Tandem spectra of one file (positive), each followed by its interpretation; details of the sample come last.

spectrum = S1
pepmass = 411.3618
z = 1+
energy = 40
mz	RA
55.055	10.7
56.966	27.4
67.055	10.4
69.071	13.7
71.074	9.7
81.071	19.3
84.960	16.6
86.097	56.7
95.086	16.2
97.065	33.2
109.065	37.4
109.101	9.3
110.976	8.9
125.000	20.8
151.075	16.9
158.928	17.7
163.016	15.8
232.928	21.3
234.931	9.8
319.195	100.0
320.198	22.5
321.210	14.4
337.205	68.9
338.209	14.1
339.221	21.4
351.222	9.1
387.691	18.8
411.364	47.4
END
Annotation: Small ions: 109.101 C8H13+, 109.065 C7H9O+, 97.065 C6H9O+, 95.086 C7H11+, 86.097 C5H12N+, 81.071 C6H9+, 69.071 C5H9+, 67.055 C5H7+, 55.055 C4H7+. No formula scored well. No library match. The spectrum may be mixed. RT 699 s.

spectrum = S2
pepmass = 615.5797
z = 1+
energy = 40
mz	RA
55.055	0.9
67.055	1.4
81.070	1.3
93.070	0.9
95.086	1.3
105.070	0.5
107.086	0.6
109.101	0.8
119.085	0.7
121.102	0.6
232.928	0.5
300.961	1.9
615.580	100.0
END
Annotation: Likely formula C38H76N2O2 ([M+Na]+, ion C38H76N2NaO2+). This ion alone may not settle the call. RT 699 s.
Annotated peaks: 615.580 = C38H76N2NaO2+ (precursor) | 121.102 = C9H13+ | 119.085 = C9H11+ | 109.101 = C8H13+ | 107.086 = C8H11+ | 105.070 = C8H9+ | 95.086 = C7H11+ | 93.070 = C7H9+ | 81.070 = C6H9+ | 67.055 = C5H7+ | 55.055 = C4H7+

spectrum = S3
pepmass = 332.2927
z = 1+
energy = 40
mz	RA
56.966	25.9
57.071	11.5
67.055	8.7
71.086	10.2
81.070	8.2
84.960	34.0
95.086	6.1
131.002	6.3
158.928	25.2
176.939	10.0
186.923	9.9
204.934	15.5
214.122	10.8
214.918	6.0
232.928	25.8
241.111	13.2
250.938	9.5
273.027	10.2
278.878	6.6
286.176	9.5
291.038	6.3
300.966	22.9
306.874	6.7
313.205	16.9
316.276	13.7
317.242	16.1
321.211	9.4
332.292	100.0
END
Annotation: Tentative composition C20H39NNaO+. This ion alone may not settle the call. Some main peaks are unassigned, so the spectrum may be mixed. RT 699 s.

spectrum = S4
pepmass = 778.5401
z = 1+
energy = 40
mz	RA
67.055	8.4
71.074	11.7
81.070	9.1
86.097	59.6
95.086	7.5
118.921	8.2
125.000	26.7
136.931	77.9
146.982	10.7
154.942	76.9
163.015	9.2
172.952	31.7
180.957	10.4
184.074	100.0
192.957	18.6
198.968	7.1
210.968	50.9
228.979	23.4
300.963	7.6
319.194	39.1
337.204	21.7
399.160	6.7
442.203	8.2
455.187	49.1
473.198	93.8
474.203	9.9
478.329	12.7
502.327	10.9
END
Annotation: Tentative composition C44H77NO8P+. A better scan would help confirm this. The spectrum may be mixed. RT 700 s.

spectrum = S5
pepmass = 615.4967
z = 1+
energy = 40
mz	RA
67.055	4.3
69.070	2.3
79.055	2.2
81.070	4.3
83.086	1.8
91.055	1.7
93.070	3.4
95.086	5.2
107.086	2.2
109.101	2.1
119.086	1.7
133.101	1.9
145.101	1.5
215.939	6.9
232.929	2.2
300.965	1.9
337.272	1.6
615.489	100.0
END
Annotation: Ion formula C39H67O5+; adduct and structure open. Likely class: Glycerolipids. A better scan would help confirm this. The spectrum may be mixed. RT 700 s.
Annotated peaks: 145.101 = C11H13+ | 133.101 = C10H13+ | 119.086 = C9H11+ | 109.101 = C8H13+ | 107.086 = C8H11+ | 95.086 = C7H11+ | 93.070 = C7H9+ | 91.055 = C7H7+ | 83.086 = C6H11+ | 81.070 = C6H9+ | 79.055 = C6H7+ | 69.070 = C5H9+ | 67.055 = C5H7+

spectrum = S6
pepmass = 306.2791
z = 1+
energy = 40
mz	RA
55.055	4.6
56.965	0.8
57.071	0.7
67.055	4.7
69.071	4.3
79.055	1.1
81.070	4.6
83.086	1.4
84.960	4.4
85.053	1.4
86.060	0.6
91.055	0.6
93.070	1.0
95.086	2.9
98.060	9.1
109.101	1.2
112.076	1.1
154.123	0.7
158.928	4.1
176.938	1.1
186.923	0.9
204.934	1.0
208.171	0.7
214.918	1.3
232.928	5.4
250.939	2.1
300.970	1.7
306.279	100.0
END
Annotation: [M+H]+ of C20H35NO; a weak lead is 2-[(8Z,11Z)-heptadeca-8,11-dienyl]-4,5-dihydro-1,3-oxazole, CCCCCC=CCC=CCCCCCCCC1=NCCO1 or something close to it. RT 700 s.
Annotated peaks: 306.279 = C20H36NO+ (precursor) | 208.171 = C13H22NO+ (loss of C7H14) | 154.123 = C9H16NO+ (loss of C11H20) | 112.076 = C6H10NO+ (loss of C14H26) | 109.101 = C8H13+ (loss of C12H23NO) | 98.060 = C5H8NO+ | 95.086 = C7H11+ | 93.070 = C7H9+ | 91.055 = C7H7+ | 86.060 = C4H8NO+ | 83.086 = C6H11+ | 81.070 = C6H9+ | 79.055 = C6H7+ | 69.071 = C5H9+ | 67.055 = C5H7+ | 57.071 = C4H9+ | 55.055 = C4H7+
Chance of each structure for C20H35NO [M+H]+: 2-[(8Z,11Z)-heptadeca-8,11-dienyl]-4,5-dihydro-1,3-oxazole, CCCCCC=CCC=CCCCCCCCC1=NCCO1 50% | something else 50%

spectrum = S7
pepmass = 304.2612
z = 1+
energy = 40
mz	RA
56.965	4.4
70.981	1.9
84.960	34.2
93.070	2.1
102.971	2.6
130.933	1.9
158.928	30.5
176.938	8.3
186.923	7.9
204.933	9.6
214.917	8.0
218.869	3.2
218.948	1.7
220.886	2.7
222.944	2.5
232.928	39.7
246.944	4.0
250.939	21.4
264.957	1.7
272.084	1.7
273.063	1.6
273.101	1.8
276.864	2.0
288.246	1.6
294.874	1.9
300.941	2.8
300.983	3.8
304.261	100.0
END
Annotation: Tentative composition C18H35NNaO+. This ion alone may not settle the call. Some main peaks are unassigned, so the spectrum may be mixed. RT 700 s.

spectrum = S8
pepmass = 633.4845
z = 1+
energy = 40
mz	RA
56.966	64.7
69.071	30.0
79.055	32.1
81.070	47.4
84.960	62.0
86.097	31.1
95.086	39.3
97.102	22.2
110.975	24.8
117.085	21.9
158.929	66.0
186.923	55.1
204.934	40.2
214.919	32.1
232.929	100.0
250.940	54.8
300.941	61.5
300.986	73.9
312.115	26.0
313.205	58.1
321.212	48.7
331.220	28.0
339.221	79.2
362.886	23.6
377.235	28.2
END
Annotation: Small ions: 97.102 C7H13+, 95.086 C7H11+, 86.097 C5H12N+, 81.070 C6H9+, 79.055 C6H7+, 69.071 C5H9+. No formula scored well. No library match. RT 700 s.

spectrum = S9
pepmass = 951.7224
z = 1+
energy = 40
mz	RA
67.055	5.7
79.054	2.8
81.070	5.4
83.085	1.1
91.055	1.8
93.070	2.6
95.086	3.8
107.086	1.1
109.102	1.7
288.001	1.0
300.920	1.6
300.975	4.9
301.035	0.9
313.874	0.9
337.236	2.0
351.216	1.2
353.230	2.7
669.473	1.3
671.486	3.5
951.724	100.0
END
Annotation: Tentative composition C57H100NaO9+. RT 700 s.
Annotated peaks: 951.724 = C57H100NaO9+ (precursor) | 671.486 = C39H68NaO7+ | 353.230 = C18H34NaO5+ | 337.236 = C18H34NaO4+ | 109.102 = C8H13+ | 107.086 = C8H11+ | 95.086 = C7H11+ | 93.070 = C7H9+ | 91.055 = C7H7+ | 83.085 = C6H11+ | 81.070 = C6H9+ | 79.054 = C6H7+ | 67.055 = C5H7+

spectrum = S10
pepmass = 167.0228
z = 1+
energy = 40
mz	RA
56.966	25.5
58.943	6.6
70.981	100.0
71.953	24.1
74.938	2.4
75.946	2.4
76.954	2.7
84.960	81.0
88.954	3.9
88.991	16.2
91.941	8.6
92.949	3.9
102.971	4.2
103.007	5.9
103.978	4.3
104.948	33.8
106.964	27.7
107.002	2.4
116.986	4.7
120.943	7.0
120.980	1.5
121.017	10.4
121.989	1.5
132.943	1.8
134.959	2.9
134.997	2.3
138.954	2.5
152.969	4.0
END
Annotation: Likely inorganic or metal-containing ion. RT 701 s.

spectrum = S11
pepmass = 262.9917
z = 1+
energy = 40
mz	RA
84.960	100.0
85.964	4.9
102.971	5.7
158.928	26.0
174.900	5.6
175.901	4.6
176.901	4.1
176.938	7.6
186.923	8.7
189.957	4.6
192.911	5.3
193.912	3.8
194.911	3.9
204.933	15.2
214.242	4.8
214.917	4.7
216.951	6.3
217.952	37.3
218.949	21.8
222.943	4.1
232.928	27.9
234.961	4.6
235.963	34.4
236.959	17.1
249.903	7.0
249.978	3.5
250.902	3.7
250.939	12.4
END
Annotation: Likely inorganic or metal-containing ion. The spectrum may be mixed. RT 701 s.

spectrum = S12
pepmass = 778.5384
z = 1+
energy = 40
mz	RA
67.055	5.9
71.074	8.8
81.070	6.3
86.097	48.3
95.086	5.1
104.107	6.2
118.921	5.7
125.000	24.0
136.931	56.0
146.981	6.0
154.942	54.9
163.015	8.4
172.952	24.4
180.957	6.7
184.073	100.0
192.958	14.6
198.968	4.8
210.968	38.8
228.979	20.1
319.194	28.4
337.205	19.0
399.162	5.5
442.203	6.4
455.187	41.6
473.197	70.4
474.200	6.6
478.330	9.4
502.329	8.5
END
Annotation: Tentative composition C44H77NO8P+. Likely class: Glycerophospholipids. A better scan would help confirm this. The spectrum may be mixed. RT 701 s.
Annotated peaks: 502.329 = C26H49NO6P+ | 478.330 = C24H49NO6P+ | 337.205 = C22H27NO2+• | 319.194 = C22H25NO+• | 228.979 = C7H4NO6P+• | 184.073 = C5H15NO4P+ | 163.015 = C5H8O4P+ | 125.000 = C2H6O4P+ | 104.107 = C5H14NO+ | 95.086 = C7H11+ | 86.097 = C5H12N+ | 81.070 = C6H9+ | 67.055 = C5H7+

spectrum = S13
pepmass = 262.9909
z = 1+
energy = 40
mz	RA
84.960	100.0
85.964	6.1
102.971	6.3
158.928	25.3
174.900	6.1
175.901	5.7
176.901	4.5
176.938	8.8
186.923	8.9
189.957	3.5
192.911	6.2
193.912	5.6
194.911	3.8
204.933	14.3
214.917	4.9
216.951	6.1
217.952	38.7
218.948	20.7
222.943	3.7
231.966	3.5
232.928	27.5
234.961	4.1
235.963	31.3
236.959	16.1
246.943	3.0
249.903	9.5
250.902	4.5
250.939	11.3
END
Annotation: Likely inorganic or metal-containing ion. The spectrum may be mixed. RT 701 s.

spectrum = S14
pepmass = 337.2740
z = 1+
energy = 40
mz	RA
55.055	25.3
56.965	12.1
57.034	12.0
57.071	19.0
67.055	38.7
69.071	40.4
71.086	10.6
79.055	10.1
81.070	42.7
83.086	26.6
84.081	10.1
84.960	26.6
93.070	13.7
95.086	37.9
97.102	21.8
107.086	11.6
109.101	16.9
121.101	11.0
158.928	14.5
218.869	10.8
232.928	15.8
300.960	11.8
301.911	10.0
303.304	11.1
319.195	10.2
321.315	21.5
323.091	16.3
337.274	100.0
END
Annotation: Small ions: 121.101 C9H13+, 109.101 C8H13+, 107.086 C8H11+, 97.102 C7H13+, 95.086 C7H11+, 93.070 C7H9+, 84.081 C5H10N+, 83.086 C6H11+, 81.070 C6H9+, 79.055 C6H7+, 71.086 C5H11+, 69.071 C5H9+, 67.055 C5H7+, 57.071 C4H9+, 57.034 C3H5O+, 55.055 C4H7+. No formula scored well. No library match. RT 702 s.

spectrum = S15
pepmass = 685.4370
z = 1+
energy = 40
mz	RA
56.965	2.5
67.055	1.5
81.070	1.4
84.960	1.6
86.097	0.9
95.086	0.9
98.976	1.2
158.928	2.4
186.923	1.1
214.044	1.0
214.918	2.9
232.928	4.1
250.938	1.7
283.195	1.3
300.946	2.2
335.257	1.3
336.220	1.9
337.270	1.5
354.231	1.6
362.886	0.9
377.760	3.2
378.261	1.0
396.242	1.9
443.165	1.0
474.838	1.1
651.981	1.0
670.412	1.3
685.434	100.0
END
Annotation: Small ions: 95.086 C7H11+, 86.097 C5H12N+, 81.070 C6H9+, 67.055 C5H7+. No formula scored well. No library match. RT 702 s.

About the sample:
Source: Triticum aestivum
MS platform: Thermo Q Exactive HF-X Orbitrap
Extract: 80% methanol
Material: grain
Method: positive polarity, C18
Strain: Zhengmai 7698
Sample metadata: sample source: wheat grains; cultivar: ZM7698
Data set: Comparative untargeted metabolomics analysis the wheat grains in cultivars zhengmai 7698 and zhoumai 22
